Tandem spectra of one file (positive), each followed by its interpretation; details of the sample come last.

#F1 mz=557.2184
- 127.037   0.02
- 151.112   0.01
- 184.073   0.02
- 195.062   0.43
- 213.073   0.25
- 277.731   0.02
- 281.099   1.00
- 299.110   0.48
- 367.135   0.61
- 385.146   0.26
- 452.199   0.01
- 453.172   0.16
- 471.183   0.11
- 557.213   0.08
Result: Likely CC(O)CC(=O)OC(C)CC(=O)OC(C)CC(=O)OC(C)CC(=O)OC(C)CC(=O)OC(C)CC(=O)O (C24H38O13, [M+Na]+). Class: Carboxylic acids and derivatives. It comes off at 791 s.
Peaks:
  195.062: C8H12NaO4+
  213.073: C8H14NaO5+
  281.099: C12H18NaO6+
  299.110: C12H20NaO7+
  367.135: C16H24NaO8+
  385.146: C16H26NaO9+
  453.172: C20H30NaO10+
  471.183: C20H32NaO11+
  557.213: C24H38NaO13+ precursor
Chance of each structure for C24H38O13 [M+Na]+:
  CC(O)CC(=O)OC(C)CC(=O)OC(C)CC(=O)OC(C)CC(=O)OC(C)CC(=O)OC(C)CC(=O)O, p=0.79
  other, p=0.21

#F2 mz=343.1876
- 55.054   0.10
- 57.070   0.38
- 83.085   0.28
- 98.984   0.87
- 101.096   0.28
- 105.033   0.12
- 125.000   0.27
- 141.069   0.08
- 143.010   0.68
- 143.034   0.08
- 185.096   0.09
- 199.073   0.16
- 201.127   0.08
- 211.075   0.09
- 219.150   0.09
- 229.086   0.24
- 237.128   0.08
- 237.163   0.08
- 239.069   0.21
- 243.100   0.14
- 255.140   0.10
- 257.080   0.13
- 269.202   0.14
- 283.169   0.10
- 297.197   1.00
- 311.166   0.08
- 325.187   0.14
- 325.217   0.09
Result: Best ion formula, uncertain: C14H32O7P+. It comes off at 791 s.
Peaks:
  55.054: C4H7+
  57.070: C4H9+
  83.085: C6H11+
  98.984: H4O4P+
  101.096: C6H13O+
  105.033: C7H5O+
  125.000: C2H6O4P+
  141.069: C11H9+
  143.010: C2H8O5P+
  143.034: C6H7O4+
  185.096: C13H13O+
  199.073: C6H16O5P+

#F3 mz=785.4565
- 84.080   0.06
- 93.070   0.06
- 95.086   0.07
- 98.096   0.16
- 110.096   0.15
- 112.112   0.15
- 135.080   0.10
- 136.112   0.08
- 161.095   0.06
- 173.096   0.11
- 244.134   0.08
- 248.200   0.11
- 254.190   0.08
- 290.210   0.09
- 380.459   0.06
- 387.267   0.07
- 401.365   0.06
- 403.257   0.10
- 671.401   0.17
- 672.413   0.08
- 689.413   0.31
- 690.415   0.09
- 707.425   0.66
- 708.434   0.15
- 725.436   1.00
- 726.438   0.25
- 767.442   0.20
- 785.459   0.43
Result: Neutral losses: C2H4O2 to 725.436. Fragments with one fitting formula: 161.095 C11H13O+, 136.112 C9H14N+, 135.080 C9H11O+, 112.112 C7H14N+, 110.096 C7H12N+, 98.096 C6H12N+, 95.086 C7H11+, 93.070 C7H9+, 84.080 C5H10N+. It comes off at 793 s.

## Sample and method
Source given for the study: environmental samples
Instrument: Q Exactive
Study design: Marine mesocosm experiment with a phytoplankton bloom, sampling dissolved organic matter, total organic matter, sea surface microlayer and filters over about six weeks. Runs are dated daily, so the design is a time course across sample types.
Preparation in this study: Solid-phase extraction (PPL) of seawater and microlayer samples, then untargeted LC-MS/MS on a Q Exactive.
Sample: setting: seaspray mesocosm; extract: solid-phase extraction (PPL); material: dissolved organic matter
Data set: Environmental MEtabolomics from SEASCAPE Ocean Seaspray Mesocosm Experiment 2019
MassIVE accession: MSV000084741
